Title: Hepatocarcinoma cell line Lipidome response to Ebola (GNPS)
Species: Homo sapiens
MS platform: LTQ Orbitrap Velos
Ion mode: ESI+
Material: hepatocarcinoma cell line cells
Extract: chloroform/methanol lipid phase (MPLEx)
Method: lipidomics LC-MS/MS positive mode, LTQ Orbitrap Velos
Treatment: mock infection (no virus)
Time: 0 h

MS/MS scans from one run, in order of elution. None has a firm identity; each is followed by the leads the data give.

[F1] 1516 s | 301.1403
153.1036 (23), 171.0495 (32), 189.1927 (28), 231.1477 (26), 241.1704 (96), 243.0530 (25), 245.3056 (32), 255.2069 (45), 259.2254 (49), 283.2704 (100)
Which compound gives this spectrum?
Tentative composition C16H22NaO4+. This scan alone may not settle the call. Much of the strong signal is not assigned to this ion.

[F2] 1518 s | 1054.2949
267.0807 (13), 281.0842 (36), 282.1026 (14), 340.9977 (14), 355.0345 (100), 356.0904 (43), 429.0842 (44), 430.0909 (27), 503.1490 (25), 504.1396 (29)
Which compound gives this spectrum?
Reads as siloxane background ion. This scan alone may not settle the call. Estimated probability 0.93.

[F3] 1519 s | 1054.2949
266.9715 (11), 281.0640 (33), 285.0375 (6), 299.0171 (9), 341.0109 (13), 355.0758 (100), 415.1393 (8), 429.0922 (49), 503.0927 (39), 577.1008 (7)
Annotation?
Reads as siloxane background ion. This scan alone may not settle the call. Estimated probability 0.93.

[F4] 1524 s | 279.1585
149.0234 (100, C8H5O3+), 279.1564 (10, C16H23O4+ (precursor))
What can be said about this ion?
Likely formula C16H22O4 ([M+H]+, ion C16H23O4+). Estimated probability 0.77.
Ranked candidates for C16H22O4 [M+H]+: Dibutyl phthalate, CCCCOC(=O)c1ccccc1C(=O)OCCCC, p=0.27; Diisobutyl phthalate, CC(C)COC(=O)c1ccccc1C(=O)OCC(C)C, p=0.07; Octyl hydrogen phthalate, CCCCCCCCOC(=O)c1ccccc1C(=O)O, p=0.06; something else, p=0.60

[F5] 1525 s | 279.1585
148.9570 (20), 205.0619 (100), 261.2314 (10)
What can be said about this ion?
The ion is C16H23O4+. This scan alone may not settle the call. Much of the strong signal is not assigned to this ion.

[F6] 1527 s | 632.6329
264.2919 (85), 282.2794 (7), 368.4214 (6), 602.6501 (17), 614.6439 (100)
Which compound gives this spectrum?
The ion is C42H82NO2+. This scan alone may not settle the call. Much of the strong signal is not assigned to this ion.

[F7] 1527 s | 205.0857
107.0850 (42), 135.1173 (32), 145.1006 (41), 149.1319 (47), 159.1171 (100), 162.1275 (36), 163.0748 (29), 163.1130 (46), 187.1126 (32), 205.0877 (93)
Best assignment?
Tentative composition C12H13O3+. This scan alone may not settle the call.

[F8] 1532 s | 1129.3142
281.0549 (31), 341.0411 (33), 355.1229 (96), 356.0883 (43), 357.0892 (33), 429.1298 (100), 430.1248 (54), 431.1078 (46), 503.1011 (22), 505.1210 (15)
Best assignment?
Reads as siloxane background ion. This scan alone may not settle the call. Estimated probability 0.93.

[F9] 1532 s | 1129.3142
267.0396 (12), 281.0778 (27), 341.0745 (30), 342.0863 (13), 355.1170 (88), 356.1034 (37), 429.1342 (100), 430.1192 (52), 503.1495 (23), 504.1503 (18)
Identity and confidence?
Reads as siloxane background ion. This scan alone may not settle the call. Estimated probability 0.93.

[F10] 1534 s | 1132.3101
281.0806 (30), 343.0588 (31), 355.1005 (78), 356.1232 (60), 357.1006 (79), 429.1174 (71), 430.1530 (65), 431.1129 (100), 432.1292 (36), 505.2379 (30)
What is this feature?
Reads as siloxane background ion. This scan alone may not settle the call. Estimated probability 0.93.

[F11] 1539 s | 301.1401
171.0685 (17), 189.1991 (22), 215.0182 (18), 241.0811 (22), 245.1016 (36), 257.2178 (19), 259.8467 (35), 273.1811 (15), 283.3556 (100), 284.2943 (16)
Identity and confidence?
Tentative composition C16H22NaO4+. This scan alone may not settle the call. Much of the strong signal is not assigned to this ion.

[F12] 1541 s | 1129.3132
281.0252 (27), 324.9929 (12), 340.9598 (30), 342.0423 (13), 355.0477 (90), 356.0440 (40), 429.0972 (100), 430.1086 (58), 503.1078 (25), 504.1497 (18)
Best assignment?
Reads as siloxane background ion. This scan alone may not settle the call. Estimated probability 0.93.

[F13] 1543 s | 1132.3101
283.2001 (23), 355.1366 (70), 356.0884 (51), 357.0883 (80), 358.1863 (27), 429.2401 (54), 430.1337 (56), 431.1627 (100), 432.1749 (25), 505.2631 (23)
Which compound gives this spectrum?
Reads as siloxane background ion. This scan alone may not settle the call. Estimated probability 0.93.

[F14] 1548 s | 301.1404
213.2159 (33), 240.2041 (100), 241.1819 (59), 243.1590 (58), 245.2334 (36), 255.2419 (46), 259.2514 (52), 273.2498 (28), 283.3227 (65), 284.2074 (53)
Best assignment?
Tentative composition C16H22NaO4+. This scan alone may not settle the call. Much of the strong signal is not assigned to this ion.

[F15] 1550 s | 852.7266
101.0595 (15, C5H9O2+), 111.0439 (24, C6H7O2+), 129.0547 (18, C6H9O3+), 185.0811 (13, C9H13O4+), 265.2530 (8, C18H33O+), 441.3213 (9, C25H45O6+), 467.3363 (9, C27H47O6+), 553.4471 (16, C33H61O6+), 577.5190 (100, C37H69O4+), 579.4632 (16, C35H63O6+)
Best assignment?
Tentative composition C51H98NO8+.

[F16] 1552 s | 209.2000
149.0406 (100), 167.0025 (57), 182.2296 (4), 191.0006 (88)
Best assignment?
Reads as siloxane background ion. This scan alone may not settle the call. Estimated probability 0.93.

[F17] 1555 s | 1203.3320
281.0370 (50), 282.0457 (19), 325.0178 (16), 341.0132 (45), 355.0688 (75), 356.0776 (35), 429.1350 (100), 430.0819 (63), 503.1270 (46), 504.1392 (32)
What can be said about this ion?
Reads as siloxane background ion. This scan alone may not settle the call. Estimated probability 0.93.

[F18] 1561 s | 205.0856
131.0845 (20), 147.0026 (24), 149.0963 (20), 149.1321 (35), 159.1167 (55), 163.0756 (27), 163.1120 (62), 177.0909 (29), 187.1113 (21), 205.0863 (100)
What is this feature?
Tentative composition C12H13O3+. This scan alone may not settle the call.

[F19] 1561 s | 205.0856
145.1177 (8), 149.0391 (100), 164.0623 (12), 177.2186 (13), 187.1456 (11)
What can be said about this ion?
Tentative composition C12H13O3+.

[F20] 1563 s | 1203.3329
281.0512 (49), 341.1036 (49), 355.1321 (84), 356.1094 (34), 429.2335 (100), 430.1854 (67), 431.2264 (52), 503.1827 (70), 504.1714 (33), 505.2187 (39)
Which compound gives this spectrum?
Reads as siloxane background ion. This scan alone may not settle the call. Estimated probability 0.93.

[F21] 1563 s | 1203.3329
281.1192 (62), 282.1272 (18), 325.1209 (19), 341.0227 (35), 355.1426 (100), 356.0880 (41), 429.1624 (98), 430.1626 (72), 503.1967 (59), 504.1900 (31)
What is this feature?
Reads as siloxane background ion. This scan alone may not settle the call. Estimated probability 0.93.

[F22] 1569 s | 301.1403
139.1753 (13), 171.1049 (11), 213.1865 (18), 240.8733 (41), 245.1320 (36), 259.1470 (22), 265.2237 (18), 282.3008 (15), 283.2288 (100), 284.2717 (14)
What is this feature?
The ion is C16H22NaO4+. Another ion of the same compound would help confirm this. Much of the strong signal is not assigned to this ion.

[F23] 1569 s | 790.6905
491.5095 (10), 493.5131 (9), 519.5362 (100), 547.5427 (66, C37H71O2+), 573.5796 (6), 575.5936 (4), 773.7942 (21)
What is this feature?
The ion is C49H92NO6+. This scan alone may not settle the call. Estimated probability 0.98.

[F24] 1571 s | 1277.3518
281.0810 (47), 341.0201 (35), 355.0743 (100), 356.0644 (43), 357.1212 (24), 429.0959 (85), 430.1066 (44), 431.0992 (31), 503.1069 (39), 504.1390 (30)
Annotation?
Reads as siloxane background ion. This scan alone may not settle the call. Estimated probability 0.93.

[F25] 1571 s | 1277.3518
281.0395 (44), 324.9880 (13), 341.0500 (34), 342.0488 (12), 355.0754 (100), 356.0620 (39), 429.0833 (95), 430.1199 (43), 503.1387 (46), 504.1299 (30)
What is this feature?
Reads as siloxane background ion. This scan alone may not settle the call. Estimated probability 0.93.

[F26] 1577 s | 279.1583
149.0233 (100, C8H5O3+), 279.1562 (12, C16H23O4+ (precursor))
Identity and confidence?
Likely formula C16H22O4 ([M+H]+, ion C16H23O4+). Estimated probability 0.85.
Ranked candidates for C16H22O4 [M+H]+: Dibutyl phthalate, CCCCOC(=O)c1ccccc1C(=O)OCCCC, p=0.30; Diisobutyl phthalate, CC(C)COC(=O)c1ccccc1C(=O)OCC(C)C, p=0.09; Octyl hydrogen phthalate, CCCCCCCCOC(=O)c1ccccc1C(=O)O, p=0.07; Butyl isobutyl phthalate, CCCCOC(=O)c1ccccc1C(=O)OCC(C)C, p=0.04; something else, p=0.50

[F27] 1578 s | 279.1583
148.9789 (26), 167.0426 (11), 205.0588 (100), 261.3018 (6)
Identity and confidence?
The ion is C16H23O4+. This scan alone may not settle the call. Much of the strong signal is not assigned to this ion.

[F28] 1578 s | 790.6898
491.4299 (6, C28H59O6+), 493.4896 (20), 517.5227 (4), 519.5012 (100), 521.4628 (28), 545.5215 (13), 547.5076 (57, C36H67O3+), 573.5300 (7), 575.5621 (6), 773.7334 (21)
What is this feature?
Tentative composition C49H92NO6+. Estimated probability 0.75.

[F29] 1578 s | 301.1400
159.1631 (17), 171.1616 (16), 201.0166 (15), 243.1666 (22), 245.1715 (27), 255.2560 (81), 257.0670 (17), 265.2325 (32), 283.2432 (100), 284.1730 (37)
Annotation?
Tentative composition C16H22NaO4+. This scan alone may not settle the call. Much of the strong signal is not assigned to this ion.

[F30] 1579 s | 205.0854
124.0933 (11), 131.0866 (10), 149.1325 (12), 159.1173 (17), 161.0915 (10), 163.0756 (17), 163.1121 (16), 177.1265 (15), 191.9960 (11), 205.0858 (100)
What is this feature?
Tentative composition C12H13O3+. This scan alone may not settle the call.

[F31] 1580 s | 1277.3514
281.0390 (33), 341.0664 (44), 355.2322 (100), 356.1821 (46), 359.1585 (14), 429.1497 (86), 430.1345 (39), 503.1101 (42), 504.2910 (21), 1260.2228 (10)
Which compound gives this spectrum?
Reads as siloxane background ion. This scan alone may not settle the call. Estimated probability 0.93.

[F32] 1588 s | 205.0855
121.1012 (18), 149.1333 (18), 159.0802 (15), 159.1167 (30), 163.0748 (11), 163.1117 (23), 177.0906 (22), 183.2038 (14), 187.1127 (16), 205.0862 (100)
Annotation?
Tentative composition C12H13O3+. This spectrum alone may not be enough to confirm it.

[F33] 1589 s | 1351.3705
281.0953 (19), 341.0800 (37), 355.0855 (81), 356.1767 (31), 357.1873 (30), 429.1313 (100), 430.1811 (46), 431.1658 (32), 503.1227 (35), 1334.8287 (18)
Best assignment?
Reads as siloxane background ion. This scan alone may not settle the call. Estimated probability 0.93.

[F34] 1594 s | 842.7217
311.2621 (7), 519.4902 (34), 521.4816 (25), 545.5348 (19), 547.5240 (100, C40H67+), 571.5190 (50), 573.5405 (30), 599.5254 (13, C36H71O6+), 807.7528 (14), 825.7520 (88)
Identity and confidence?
Tentative composition C53H96NO6+. Estimated probability 0.80.
